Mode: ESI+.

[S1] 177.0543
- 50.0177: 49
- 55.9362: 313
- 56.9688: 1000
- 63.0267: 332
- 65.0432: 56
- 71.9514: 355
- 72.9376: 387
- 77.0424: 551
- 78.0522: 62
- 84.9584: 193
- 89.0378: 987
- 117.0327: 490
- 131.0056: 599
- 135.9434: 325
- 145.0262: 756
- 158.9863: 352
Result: C10H9O3+; most likely C10H8O3 as [M+H]+. No structure assigned. Much of the strong signal is not assigned to this ion. RT 622 s.

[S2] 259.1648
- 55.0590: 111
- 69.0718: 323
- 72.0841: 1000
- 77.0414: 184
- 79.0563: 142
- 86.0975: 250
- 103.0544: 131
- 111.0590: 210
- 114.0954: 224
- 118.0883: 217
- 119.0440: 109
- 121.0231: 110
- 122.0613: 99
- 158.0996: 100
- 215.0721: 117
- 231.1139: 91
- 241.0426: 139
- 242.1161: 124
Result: Fragments with one fitting formula: 86.0975 C5H12N+. Commonly read as 86.0975 (leucine or isoleucine immonium), though other structures fit. RT 622 s.

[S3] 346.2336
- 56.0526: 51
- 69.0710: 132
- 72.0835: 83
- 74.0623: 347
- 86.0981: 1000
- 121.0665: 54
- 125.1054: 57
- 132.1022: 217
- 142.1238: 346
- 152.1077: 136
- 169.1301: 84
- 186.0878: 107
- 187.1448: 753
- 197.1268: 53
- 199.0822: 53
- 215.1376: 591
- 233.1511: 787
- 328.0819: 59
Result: Ion formula C16H32N3O5+; adduct and structure open. Class: Polypeptides. Confidence 1.00. RT 623 s.
Peak formulas, by exact mass: 69.0710 C5H9+ | 132.1022 C6H14NO2+ | 142.1238 C8H16NO+ | 152.1077 C9H14NO+ | 186.0878 C7H12N3O3+ | 187.1448 C9H19N2O2+ | 215.1376 C10H19N2O3+ | 233.1511 C10H21N2O4+

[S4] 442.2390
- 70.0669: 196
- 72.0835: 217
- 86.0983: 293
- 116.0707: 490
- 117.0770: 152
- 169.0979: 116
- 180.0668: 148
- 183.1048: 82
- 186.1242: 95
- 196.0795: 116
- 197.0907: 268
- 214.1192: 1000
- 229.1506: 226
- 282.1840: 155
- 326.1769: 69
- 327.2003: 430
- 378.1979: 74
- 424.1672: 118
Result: Ion formula probably C20H33N4O7+. The selected precursor is its M+1 isotope peak. Confidence 0.56. RT 623 s.

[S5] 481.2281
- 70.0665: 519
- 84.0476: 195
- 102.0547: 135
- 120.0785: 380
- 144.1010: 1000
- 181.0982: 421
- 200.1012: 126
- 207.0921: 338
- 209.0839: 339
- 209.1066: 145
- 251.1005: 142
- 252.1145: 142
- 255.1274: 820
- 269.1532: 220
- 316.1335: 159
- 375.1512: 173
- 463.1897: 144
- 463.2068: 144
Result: Fragments with one fitting formula: 102.0547 C4H8NO2+, 70.0665 C4H8N+. Commonly read as 70.0665 (proline immonium), though other structures fit. RT 624 s.

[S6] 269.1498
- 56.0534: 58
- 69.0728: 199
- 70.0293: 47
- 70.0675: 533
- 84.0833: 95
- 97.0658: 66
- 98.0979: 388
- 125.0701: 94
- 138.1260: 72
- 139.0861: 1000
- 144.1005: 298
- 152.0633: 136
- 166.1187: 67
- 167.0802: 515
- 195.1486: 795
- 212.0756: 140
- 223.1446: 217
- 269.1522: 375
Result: Mass differences fit CH2O2 to 223.1446, C2H2O3 to 195.1486. Fragments with one fitting formula: 97.0658 C6H9O+. RT 625 s.

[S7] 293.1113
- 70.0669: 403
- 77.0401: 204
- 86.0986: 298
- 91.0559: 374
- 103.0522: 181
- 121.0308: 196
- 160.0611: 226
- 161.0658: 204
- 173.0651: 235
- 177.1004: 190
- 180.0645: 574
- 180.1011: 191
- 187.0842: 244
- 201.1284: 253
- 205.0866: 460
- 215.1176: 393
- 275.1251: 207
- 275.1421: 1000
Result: No annotation. RT 625 s.

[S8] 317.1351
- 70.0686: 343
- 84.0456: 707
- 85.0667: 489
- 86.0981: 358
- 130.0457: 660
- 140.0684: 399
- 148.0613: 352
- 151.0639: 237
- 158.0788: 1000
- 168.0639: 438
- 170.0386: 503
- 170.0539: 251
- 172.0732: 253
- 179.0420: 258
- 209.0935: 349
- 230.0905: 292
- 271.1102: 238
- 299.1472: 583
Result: Fragments with one fitting formula: 84.0456 C4H6NO+. Commonly read as 84.0456 (glutamate or glutamine fragment), though other structures fit. RT 625 s.

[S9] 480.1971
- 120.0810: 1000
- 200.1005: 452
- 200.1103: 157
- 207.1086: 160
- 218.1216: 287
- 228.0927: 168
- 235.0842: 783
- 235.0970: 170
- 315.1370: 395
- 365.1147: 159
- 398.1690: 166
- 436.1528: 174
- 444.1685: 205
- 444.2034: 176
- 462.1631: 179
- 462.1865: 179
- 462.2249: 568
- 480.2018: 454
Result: Mass differences fit H2O to 462.1865. Fragments with one fitting formula: 120.0810 C8H10N+. Commonly read as 120.0810 (phenylalanine immonium), though other structures fit. RT 625 s.

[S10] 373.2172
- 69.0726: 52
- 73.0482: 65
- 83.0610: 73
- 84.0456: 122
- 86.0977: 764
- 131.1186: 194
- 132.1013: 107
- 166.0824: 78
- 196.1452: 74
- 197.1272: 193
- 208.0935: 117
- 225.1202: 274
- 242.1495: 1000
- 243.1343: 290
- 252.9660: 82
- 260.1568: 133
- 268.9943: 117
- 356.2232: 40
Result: Ion formula probably C15H29N6O5+. Confidence 0.57. RT 627 s.
Ranked candidates for C15H28N6O5 [M+H]+: CC(C)CC(N)C(=O)NC(CCC(N)=O)C(=O)NC(CC(N)=O)C(N)=O (in silico) (0.07) | CCC(C)C(NC(=O)C(N)CCC(N)=O)C(=O)NC(CC(N)=O)C(N)=O (in silico) (0.04) | other (0.89)
Peak formulas, by exact mass: 83.0610 C4H7N2+ | 84.0456 C4H6NO+ | 86.0977 C5H12N+ | 131.1186 C6H15N2O+ | 132.1013 C6H14NO2+ | 166.0824 C4H12N3O4+ | 196.1452 C10H18N3O+ | 208.0935 C6H14N3O5+ | 225.1202 C6H17N4O5+ | 242.1495 C11H20N3O3+

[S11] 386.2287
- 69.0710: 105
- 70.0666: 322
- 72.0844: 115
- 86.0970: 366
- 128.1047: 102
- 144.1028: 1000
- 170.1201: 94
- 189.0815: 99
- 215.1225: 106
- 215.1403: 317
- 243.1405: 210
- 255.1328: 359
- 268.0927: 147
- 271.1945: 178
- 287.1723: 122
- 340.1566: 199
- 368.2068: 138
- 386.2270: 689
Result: Fragments with one fitting formula: 144.1028 C7H14NO2+, 86.0970 C5H12N+, 69.0710 C5H9+. Commonly read as 86.0970 (leucine or isoleucine immonium), though other structures fit. RT 629 s.

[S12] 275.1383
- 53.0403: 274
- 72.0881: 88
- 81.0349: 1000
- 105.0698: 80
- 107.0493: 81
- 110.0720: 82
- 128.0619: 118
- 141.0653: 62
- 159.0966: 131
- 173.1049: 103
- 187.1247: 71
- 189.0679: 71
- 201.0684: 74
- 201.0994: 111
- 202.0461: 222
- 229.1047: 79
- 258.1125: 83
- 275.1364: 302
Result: Fragments with one fitting formula: 105.0698 C8H9+. RT 630 s.

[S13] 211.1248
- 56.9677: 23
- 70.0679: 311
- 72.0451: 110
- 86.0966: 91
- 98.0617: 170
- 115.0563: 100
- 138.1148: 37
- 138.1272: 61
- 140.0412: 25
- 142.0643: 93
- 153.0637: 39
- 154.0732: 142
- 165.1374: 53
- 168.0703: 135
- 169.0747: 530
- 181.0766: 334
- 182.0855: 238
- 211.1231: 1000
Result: Fragments with one fitting formula: 86.0966 C5H12N+. Commonly read as 86.0966 (leucine or isoleucine immonium), though other structures fit. RT 631 s.

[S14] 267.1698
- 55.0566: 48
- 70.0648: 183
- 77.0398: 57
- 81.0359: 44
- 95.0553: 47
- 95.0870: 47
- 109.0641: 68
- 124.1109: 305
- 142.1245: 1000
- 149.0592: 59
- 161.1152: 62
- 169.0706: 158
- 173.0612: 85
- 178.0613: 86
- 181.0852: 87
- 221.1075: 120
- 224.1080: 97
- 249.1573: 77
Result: C14H23N2O3+; most likely C14H22N2O3 as [M+H]+. No structure assigned. Much of the strong signal is not assigned to this ion. RT 631 s.

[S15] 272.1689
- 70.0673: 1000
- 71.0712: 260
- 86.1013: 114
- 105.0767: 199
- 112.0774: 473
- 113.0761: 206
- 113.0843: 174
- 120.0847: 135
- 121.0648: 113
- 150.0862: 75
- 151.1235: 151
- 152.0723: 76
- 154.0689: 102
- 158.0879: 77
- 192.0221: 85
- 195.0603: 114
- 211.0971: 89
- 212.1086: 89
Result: Ion formula probably C13H23N2O4+. The selected precursor is its M+1 isotope peak. RT 631 s.

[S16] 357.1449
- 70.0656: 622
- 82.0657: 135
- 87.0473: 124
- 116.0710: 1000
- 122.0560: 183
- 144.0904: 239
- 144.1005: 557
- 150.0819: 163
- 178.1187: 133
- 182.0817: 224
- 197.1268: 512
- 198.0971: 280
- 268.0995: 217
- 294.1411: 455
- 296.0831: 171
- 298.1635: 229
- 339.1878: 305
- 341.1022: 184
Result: Fragments with one fitting formula: 116.0710 C5H10NO2+, 82.0657 C5H8N+, 70.0656 C4H8N+. Commonly read as 70.0656 (proline immonium), though other structures fit. RT 631 s.

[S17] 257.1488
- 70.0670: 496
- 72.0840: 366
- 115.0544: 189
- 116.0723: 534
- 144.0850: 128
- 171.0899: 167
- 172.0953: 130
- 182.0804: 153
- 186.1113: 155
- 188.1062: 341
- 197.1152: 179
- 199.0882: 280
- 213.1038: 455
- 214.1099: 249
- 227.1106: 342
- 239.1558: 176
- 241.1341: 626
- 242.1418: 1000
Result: Ion formula probably C12H21N2O4+. This spectrum alone may not be enough to confirm it. RT 634 s.

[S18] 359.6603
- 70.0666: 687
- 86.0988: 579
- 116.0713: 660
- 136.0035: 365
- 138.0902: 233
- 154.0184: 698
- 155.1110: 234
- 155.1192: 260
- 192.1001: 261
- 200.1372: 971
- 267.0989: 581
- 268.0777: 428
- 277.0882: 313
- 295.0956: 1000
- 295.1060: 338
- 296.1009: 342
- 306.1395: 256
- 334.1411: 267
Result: Fragments with one fitting formula: 155.1192 C8H15N2O+, 116.0713 C5H10NO2+. RT 637 s.

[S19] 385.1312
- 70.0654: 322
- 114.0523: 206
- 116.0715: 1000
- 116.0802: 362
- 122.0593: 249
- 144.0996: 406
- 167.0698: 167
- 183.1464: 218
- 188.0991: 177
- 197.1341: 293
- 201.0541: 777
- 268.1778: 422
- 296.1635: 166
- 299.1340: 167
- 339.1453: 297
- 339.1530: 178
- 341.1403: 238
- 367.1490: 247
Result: Ion formula probably C21H22ClN2O3+. Confidence 0.66. RT 637 s.
Ranked candidates for C21H21ClN2O3 [M+H]+: clodoxopone, O=c1oc(CCN2CCN(c3ccccc3)CC2)c(-c2ccc(Cl)cc2)o1 (0.46) | other (0.54)
Peak formulas, by exact mass: 70.0654 C4H8N+ | 116.0715 C5H10NO2+ | 122.0593 C7H8NO+ | 167.0698 C9H11O3+ | 197.1341 C15H17+ | 201.0541 C12H9O3+ | 296.1635 C19H22NO2+ (loss of C2ClNO) | 341.1403 C20H22ClN2O+ (loss of CO2)

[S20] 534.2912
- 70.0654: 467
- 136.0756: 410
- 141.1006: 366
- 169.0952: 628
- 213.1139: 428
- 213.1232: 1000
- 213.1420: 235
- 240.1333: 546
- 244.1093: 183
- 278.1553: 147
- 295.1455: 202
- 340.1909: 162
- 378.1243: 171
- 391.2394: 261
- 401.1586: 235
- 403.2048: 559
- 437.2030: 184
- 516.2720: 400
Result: Fragments with one fitting formula: 70.0654 C4H8N+. Commonly read as 70.0654 (proline immonium), though other structures fit. RT 637 s.

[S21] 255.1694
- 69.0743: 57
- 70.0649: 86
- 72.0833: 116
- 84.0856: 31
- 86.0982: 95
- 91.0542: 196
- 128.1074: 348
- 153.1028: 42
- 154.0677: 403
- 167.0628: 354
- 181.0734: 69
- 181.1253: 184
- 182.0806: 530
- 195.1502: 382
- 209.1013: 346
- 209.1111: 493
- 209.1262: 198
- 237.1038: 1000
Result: Ion formula probably C13H23N2O3+. This spectrum alone may not be enough to confirm it. Much of the strong signal is not assigned to this ion. RT 638 s.

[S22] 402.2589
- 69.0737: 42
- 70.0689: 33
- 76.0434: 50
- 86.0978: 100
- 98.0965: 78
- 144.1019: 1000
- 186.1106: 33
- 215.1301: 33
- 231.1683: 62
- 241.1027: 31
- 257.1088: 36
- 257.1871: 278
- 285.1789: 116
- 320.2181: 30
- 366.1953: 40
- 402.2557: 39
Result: C19H36N3O6+; most likely C19H35N3O6 as [M+H]+. No structure assigned. Confidence 0.86. RT 638 s.
Peak formulas, by exact mass: 86.0978 C5H12N+ | 98.0965 C6H12N+ | 144.1019 C7H14NO2+ | 257.1871 C13H25N2O3+ | 285.1789 C14H25N2O4+ | 402.2557 C19H36N3O6+ (precursor)

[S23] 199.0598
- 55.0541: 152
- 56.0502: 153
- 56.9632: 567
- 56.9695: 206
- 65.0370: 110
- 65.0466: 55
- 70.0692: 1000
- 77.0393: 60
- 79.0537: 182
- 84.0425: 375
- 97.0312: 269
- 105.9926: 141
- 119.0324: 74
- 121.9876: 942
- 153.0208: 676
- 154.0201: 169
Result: Fragments with one fitting formula: 77.0393 C6H5+, 56.0502 C3H6N+, 55.0541 C4H7+. RT 639 s.

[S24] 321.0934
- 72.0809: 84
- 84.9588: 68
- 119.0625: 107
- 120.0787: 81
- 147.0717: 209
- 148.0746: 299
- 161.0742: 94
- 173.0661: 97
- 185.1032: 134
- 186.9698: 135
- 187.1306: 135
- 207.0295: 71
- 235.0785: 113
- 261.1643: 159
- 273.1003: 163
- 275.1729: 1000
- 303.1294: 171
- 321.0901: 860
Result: Fragments with one fitting formula: 72.0809 C4H10N+. RT 639 s.

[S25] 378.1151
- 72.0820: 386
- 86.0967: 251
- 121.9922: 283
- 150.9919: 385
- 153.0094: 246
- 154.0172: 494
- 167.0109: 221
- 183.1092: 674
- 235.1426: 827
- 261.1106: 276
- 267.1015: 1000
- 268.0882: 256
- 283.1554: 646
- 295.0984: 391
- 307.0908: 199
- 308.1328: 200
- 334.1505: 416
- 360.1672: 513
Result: Fragments with one fitting formula: 86.0967 C5H12N+, 72.0820 C4H10N+. Commonly read as 86.0967 (leucine or isoleucine immonium), though other structures fit. RT 639 s.

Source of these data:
Source given for the study: vinegar
Mass spectrometer: Agilent 5977B,  TripleTOF5600
Sample: material: commercial vinegar
Dataset: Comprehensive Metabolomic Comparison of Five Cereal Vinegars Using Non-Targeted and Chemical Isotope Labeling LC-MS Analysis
